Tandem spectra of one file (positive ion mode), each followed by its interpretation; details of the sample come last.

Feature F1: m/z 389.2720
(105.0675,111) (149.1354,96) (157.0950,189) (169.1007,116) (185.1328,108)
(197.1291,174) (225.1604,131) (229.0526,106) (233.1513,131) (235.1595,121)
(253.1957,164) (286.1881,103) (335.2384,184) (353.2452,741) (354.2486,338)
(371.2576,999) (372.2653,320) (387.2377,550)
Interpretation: Precursor loses 3 H2O to 335.2384. By mass alone: 169.1007 C13H13+. It comes off at 3.6 min.

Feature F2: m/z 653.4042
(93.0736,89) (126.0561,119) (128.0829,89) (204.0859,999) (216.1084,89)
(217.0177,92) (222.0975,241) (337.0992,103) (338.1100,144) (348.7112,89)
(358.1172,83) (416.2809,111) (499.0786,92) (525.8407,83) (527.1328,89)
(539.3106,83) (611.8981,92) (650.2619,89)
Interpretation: C34H57N2O10+; most likely C34H56N2O10 as [M+H]+. No structure assigned. This scan alone may not settle the call. It comes off at 3.7 min.
Ranked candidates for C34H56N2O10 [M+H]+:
CC(=O)NC1C(OC2CC3CC(O)CCC3(C)C3CCC4(C)C(C(C)CCC(=O)NCC(=O)O)CCC4C23)OC(CO)C(O)C1O, p=28%
CC(=O)NC1C(OC2CCC3(C)C(C2)CC(O)C2C3CCC3(C)C(C(C)CCC(=O)NCC(=O)O)CCC23)OC(CO)C(O)C1O, p=28%
CC(=O)NC1C(OC2CCC3(C)C(CCC4C3CC(O)C3(C)C(C(C)CCC(=O)NCC(=O)O)CCC43)C2)OC(CO)C(O)C1O, p=8%
other, p=36%

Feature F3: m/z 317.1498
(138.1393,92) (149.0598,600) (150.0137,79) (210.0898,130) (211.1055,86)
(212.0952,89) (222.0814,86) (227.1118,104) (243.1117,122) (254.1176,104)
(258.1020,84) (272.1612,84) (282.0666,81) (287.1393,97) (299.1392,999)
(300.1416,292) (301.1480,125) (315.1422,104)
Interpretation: Precursor loses H2O to 299.1392. Main product ions: 299.1392 C17H19N2O3+, 243.1117 C14H15N2O2+, 149.0598 C9H9O2+. C17H21N2O4+; most likely C17H20N2O4 as [M+H]+. No structure assigned. It comes off at 3.7 min.

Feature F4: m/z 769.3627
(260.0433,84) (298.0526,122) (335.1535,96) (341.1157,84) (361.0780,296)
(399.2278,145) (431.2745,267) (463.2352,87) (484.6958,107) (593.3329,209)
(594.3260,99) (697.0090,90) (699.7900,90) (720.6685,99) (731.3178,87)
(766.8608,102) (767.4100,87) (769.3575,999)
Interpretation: Precursor loses C6H8O6 to 593.3329. Ion formula probably C36H58NaO16+. It comes off at 3.9 min.

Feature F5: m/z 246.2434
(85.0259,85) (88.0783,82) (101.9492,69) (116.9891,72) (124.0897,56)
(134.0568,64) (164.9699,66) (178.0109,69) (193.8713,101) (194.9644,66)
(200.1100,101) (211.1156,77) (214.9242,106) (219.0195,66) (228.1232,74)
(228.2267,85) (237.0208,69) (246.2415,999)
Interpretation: Ion formula probably C14H32NO2+. This scan alone may not settle the call. It comes off at 3.9 min.

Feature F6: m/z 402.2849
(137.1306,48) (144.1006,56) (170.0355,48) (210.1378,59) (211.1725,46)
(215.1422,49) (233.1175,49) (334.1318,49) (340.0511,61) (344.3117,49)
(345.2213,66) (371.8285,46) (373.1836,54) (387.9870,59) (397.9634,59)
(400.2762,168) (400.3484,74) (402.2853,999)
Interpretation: No annotation. It comes off at 3.9 min.

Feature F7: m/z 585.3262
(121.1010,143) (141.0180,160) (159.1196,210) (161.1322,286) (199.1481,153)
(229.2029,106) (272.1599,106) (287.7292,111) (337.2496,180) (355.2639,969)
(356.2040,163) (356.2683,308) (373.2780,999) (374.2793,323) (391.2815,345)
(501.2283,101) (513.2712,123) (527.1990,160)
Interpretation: Fragment formulas: 355.2639 C24H35O2+, 161.1322 C12H17+. C30H49O11+; most likely C30H48O11 as [M+H]+. No structure assigned. It comes off at 4.0 min.

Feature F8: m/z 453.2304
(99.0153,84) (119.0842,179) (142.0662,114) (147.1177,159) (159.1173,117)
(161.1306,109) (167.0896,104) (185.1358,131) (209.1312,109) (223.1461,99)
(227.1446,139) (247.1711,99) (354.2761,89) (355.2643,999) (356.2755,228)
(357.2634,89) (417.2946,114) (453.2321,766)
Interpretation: Ion formula probably C24H37O6S+. It comes off at 4.0 min.

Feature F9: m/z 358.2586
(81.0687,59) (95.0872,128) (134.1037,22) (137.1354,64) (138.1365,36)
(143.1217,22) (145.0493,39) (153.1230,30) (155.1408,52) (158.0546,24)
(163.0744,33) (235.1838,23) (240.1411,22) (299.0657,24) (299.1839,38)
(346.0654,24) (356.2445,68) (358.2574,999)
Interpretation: Precursor loses C3H9N to 299.1839. Ion formula probably C19H36NO5+. This scan alone may not settle the call. It comes off at 4.0 min.

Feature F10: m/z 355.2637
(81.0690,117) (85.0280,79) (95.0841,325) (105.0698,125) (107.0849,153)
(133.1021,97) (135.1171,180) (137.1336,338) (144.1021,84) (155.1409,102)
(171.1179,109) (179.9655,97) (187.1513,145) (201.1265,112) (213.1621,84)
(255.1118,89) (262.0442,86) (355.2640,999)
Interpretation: Main product ions: 135.1171 C10H15+, 107.0849 C8H11+. Ion formula probably C24H35O2+. It comes off at 4.0 min.

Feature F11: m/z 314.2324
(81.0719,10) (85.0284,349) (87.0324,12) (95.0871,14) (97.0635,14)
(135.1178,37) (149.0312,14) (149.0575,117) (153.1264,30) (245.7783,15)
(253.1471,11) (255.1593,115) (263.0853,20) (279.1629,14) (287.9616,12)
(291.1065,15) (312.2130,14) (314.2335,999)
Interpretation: Precursor loses C3H9N to 255.1593. The ion is C17H32NO4+. This scan alone may not settle the call. It comes off at 4.0 min.

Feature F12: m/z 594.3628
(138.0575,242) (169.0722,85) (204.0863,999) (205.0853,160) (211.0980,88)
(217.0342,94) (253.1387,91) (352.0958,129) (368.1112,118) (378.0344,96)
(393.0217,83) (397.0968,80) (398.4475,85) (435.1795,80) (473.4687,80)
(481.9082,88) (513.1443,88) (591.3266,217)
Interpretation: Main product ions: 205.0853 C12H13O3+, 204.0863 C8H14NO5+. Ion formula probably C32H52NO9+. It comes off at 4.0 min.

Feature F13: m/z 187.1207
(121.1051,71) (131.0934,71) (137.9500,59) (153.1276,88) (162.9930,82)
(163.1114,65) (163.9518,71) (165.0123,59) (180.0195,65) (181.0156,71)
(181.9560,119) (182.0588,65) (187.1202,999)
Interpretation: The ion is C10H16N2Na+. This ion alone may not settle the call. It comes off at 4.1 min.

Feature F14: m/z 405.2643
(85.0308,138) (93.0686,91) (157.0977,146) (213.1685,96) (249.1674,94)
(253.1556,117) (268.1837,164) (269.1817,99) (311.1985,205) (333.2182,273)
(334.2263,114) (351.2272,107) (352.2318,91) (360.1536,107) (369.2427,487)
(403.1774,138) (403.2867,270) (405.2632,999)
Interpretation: Precursor loses 2 H2O to 369.2427. Ion formula probably C24H37O5+. It comes off at 4.1 min.

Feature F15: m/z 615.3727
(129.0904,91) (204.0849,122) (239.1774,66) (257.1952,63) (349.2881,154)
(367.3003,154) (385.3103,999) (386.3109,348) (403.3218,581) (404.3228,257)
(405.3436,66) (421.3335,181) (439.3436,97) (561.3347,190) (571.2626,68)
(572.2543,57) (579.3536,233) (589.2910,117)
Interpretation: Precursor loses 2 H2O to 579.3536. C32H55O11+; most likely C32H54O11 as [M+H]+. No structure assigned. This scan alone may not settle the call. It comes off at 4.1 min.

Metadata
Species: Homo sapiens
Instrument: impact
Study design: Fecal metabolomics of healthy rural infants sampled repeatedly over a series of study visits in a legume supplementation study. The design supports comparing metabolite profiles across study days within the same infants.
Material: feces
Clinical group: healthy
Method: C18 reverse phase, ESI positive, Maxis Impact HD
Time: day 0
Extract: ethanol-water (9:1)
Data set: Malawi Legume Study
Keywords: Stool, metabolomics
